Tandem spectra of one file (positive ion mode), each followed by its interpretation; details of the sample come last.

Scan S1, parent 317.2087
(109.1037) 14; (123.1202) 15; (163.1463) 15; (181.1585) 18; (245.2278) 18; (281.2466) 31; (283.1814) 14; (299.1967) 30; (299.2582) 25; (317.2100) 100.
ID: Composition C18H30NaO3+; not identified further. This ion alone may not settle the call. RT = 5.8 min

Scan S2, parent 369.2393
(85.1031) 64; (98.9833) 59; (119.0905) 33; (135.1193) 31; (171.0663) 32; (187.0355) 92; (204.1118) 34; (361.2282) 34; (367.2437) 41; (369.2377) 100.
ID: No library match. No formula scored well. RT = 5.7 min

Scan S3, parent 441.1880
(176.0428) 5; (201.0520) 6 [C10H10NaO3+]; (216.0758) 26 [C11H13NaO3+•]; (217.0828) 6 [C11H14NaO3+]; (219.0573) 5; (231.1002) 71; (232.1041) 10; (233.1048) 9; (249.1086) 5 [C12H18NaO4+]; (441.1887) 100 [precursor].
ID: Ion formula probably C23H30NaO7+. A better scan would help confirm this. RT = 5.5 min.
Possible structures for C23H30O7 [M+Na]+ (probability): C=CCc1cc(OC)c(OC(C)C(O)c2cc(OC)c(OC)c(OC)c2)c(OC)c1 (0.22) | CC=Cc1cc(OC)c(OC(C)C(O)c2cc(OC)c(OC)c(OC)c2)c(OC)c1 (0.11) | C=CCc1cc(OC)c(OC(CO)Cc2cc(OC)c(OC)c(OC)c2)c(OC)c1 (0.03) | other (0.64)

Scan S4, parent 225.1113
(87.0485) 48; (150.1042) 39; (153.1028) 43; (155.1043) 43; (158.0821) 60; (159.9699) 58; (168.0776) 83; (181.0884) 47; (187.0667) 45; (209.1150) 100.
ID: Composition C12H17O4+; not identified further. A better scan would help confirm this. Some main peaks are unassigned, so the spectrum may be mixed. RT = 5.5 min

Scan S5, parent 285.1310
(89.0227) 10 [C3H5O3+]; (129.0162) 30 [C3H6NaO4+]; (129.0895) 7; (173.0069) 47; (185.0783) 42 [C7H14NaO4+]; (209.1212) 6; (229.0680) 79 [C8H14NaO6+ (loss of C4H8)]; (263.1331) 9; (266.2531) 8; (285.1313) 100 [precursor].
ID: C12H22NaO6+; most likely C12H22O6 as [M+Na]+. No structure assigned. RT = 5.7 min.
Possible structures for C12H22O6 [M+Na]+ (probability): bis(2-methylpropyl) 2,3-dihydroxybutanedioate, CC(C)COC(=O)C(O)C(O)C(=O)OCC(C)C (0.13) | ditert-butyl (2R,3R)-2,3-dihydroxybutanedioate, CC(C)(C)OC(=O)C(O)C(O)C(=O)OC(C)(C)C (0.08) | Dibutyl tartrate, CCCCOC(=O)C(O)C(O)C(=O)OCCCC (0.07) | other (0.72)

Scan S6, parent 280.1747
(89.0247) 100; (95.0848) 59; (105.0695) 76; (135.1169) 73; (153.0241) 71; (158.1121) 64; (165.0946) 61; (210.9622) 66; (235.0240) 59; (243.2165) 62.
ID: Ion formula probably C12H26NO6+. This ion alone may not settle the call. Some main peaks are unassigned, so the spectrum may be mixed. RT = 5.8 min

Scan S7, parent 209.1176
(153.0550) 11 [C8H9O3+ (loss of C4H8)]; (161.0601) 5 [C10H9O2+ (loss of C2H8O)]; (163.0737) 5; (168.0785) 61 [C9H12O3+•]; (169.0820) 7; (179.0696) 6 [C10H11O3+ (loss of C2H6)]; (194.0938) 100 [C11H14O3+•]; (195.0963) 8; (209.1173) 71 [precursor].
ID: Tentatively Elemicin, C=CCc1cc(OC)c(OC)c(OC)c1 (C12H16O3, [M+H]+). Likely class: Phenol ethers. RT = 5.5 min.
Possible structures for C12H16O3 [M+H]+ (probability): Elemicin, C=CCc1cc(OC)c(OC)c(OC)c1 (0.53) | gamma-Asarone, C=CCc1cc(OC)c(OC)cc1OC (0.15) | 1,2,3-trimethoxy-4-prop-2-enylbenzene, C=CCc1ccc(OC)c(OC)c1OC (0.05) | other (0.27)

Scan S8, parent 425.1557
(127.0421) 8; (139.1513) 8; (181.0896) 8; (195.0962) 8; (216.0747) 90 [C11H13NaO3+•]; (217.0805) 15; (322.1434) 8; (367.1540) 11; (367.1988) 10; (425.1555) 100 [precursor].
ID: Ion formula probably C22H26NaO7+. A better scan would help confirm this. RT = 5.3 min

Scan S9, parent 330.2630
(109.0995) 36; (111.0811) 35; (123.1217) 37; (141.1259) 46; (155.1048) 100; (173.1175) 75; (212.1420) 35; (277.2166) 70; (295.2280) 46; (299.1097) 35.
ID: Composition C18H36NO4+; not identified further. A better scan would help confirm this. Some main peaks are unassigned, so the spectrum may be mixed. RT = 5.6 min

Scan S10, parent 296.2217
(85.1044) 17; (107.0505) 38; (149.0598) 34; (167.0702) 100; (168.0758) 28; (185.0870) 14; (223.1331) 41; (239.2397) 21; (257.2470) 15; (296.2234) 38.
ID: C17H30NO3+; most likely C17H29NO3 as [M+H]+. No structure assigned. RT = 5.8 min

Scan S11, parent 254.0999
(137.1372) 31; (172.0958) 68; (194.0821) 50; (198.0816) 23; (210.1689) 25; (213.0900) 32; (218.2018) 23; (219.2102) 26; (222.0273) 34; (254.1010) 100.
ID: Ion formula probably C10H17NNaO5+. This ion alone may not settle the call. Some main peaks are unassigned, so the spectrum may be mixed. RT = 5.6 min

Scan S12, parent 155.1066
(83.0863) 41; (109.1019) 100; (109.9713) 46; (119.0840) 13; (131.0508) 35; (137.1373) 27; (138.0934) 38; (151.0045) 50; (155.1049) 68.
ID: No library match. No formula scored well. Losses from the precursor: CH2O2 to 109.1019. By mass alone: 109.1019 C8H13+, 83.0863 C6H11+. RT = 5.6 min

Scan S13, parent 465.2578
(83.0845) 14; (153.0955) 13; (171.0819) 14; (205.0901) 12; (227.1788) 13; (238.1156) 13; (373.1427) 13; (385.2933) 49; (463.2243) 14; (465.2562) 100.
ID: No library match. No formula scored well. By mass alone: 83.0845 C6H11+. RT = 5.7 min

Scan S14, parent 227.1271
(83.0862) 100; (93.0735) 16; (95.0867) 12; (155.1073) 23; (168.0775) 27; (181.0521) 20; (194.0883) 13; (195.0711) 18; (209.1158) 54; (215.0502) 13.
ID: Composition C12H19O4+; not identified further. A better scan would help confirm this. RT = 5.4 min

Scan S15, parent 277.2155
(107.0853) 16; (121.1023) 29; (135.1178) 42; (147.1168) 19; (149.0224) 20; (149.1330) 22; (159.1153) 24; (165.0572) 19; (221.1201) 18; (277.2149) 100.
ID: Ion formula probably C18H29O2+. RT = 5.9 min

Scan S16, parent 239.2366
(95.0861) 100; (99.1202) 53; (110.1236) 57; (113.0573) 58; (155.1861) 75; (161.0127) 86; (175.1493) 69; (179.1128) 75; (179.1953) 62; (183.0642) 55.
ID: Ion formula probably C16H31O+. Some main peaks are unassigned, so the spectrum may be mixed. RT = 5.7 min

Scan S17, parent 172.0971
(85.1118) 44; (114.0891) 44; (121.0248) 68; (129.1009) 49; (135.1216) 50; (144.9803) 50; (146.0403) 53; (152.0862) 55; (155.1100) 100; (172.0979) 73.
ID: Ion formula probably C8H14NO3+. A better scan would help confirm this. Some main peaks are unassigned, so the spectrum may be mixed. RT = 5.7 min

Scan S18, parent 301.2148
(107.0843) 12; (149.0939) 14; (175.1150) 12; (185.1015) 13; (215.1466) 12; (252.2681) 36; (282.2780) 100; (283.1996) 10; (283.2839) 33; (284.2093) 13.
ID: Ion formula probably C20H29O2+. The call may need more than this one scan. Some main peaks are unassigned, so the spectrum may be mixed. RT = 5.6 min

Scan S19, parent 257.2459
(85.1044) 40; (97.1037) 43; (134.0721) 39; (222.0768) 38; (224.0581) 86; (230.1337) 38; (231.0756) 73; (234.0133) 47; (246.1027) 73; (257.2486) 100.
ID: Ion formula probably C16H33O2+. A better scan would help confirm this. Some main peaks are unassigned, so the spectrum may be mixed. RT = 5.2 min

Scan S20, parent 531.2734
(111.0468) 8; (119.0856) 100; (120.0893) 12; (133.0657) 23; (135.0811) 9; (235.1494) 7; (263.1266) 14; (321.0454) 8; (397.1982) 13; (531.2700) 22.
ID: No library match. No formula scored well. By mass alone: 135.0811 C9H11O+, 119.0856 C9H11+. RT = 5.5 min

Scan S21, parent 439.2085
(214.0865) 5; (216.0779) 6; (231.0994) 100 [C12H16NaO3+]; (232.1025) 21; (249.1028) 7; (275.0894) 6 [C13H16NaO5+]; (351.1843) 6; (352.1943) 6; (432.1716) 6; (437.1888) 11.
ID: C24H32NaO6+; most likely C12H16O3 as [2M+Na]+. No structure assigned. Likely class: Phenol ethers. This ion alone may not settle the call. RT = 5.6 min

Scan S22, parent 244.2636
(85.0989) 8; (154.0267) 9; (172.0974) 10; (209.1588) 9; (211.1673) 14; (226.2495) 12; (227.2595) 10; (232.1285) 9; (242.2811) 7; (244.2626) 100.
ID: Ion formula probably C15H34NO+. A better scan would help confirm this. RT = 5.1 min

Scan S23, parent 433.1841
(119.0839) 8; (133.0650) 10 [C9H9O+]; (165.0915) 20 [C10H13O2+]; (179.0679) 9; (193.0856) 100 [C11H13O3+]; (194.0887) 18; (195.0648) 17 [C10H11O4+]; (209.1174) 32 [C12H17O3+]; (222.0921) 17; (424.2135) 8.
ID: Ion formula probably C23H29O8+. RT = 5.3 min

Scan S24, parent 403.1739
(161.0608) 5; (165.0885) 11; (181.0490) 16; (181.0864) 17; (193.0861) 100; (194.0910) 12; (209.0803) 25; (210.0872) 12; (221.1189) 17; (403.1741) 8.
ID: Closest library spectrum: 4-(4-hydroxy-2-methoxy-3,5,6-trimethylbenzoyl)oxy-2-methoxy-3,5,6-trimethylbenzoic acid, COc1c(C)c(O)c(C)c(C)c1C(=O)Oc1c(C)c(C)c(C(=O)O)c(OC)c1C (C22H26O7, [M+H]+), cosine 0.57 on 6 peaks; too weak to name it. No formula scored well. RT = 5.4 min

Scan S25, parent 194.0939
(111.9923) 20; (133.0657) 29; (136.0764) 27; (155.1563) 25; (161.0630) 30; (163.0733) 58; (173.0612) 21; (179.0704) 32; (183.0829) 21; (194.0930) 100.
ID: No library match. No formula scored well. By mass alone: 136.0764 C8H10NO+. RT = 5.5 min

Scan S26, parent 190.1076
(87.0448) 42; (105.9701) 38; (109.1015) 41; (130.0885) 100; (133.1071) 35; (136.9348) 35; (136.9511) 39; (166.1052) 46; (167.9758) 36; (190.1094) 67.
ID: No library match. No formula scored well. By mass alone: 87.0448 C4H7O2+. RT = 5.6 min

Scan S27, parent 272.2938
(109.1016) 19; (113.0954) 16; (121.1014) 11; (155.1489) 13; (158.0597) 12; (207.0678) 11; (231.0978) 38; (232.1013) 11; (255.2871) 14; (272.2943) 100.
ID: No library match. No formula scored well. RT = 5.7 min

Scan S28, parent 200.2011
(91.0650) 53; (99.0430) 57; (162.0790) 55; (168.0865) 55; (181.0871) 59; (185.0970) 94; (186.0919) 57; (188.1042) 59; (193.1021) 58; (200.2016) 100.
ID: Ion formula probably C12H26NO+. Some main peaks are unassigned, so the spectrum may be mixed. RT = 5.9 min

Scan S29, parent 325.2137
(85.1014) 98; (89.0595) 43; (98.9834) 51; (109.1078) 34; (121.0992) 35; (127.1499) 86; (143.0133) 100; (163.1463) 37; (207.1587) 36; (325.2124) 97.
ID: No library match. No formula scored well. By mass alone: 89.0595 C4H9O2+, 85.1014 C6H13+. RT = 5.6 min

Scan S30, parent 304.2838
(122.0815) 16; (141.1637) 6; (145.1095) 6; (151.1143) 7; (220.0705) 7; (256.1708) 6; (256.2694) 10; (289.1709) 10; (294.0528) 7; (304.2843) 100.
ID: Ion formula probably C17H38NO3+. A better scan would help confirm this. RT = 5.1 min

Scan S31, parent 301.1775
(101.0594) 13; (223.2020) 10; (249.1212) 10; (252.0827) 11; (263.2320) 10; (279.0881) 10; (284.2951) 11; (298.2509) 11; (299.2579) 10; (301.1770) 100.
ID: Ion formula probably C17H26NaO3+. This ion alone may not settle the call. RT = 5.8 min

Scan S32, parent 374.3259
(133.1025) 6; (161.1313) 6; (255.2316) 100 [C16H31O2+]; (256.2336) 20; (374.3254) 79 [precursor].
ID: Ion formula probably C21H44NO4+. A better scan would help confirm this. RT = 5.6 min

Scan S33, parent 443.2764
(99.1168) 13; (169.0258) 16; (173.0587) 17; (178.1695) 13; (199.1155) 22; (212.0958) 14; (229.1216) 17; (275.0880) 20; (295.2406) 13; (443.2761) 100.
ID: Ion formula probably C20H44O8P+. A better scan would help confirm this. RT = 5.8 min

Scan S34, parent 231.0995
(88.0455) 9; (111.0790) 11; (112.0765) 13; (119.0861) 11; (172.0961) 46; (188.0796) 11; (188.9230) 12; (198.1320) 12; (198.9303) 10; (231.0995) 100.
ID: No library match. No formula scored well. By mass alone: 119.0861 C9H11+, 112.0765 C6H10NO+. RT = 5.6 min

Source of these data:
Sample origin: Homo sapiens
MS platform: maXis
Preparation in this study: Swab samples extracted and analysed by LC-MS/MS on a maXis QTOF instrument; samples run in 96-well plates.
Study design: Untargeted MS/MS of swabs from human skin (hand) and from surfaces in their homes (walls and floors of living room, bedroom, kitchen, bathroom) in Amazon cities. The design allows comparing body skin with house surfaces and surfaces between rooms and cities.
Sample metadata: material: skin of right hand
Project: Amazon skin and environmental samples
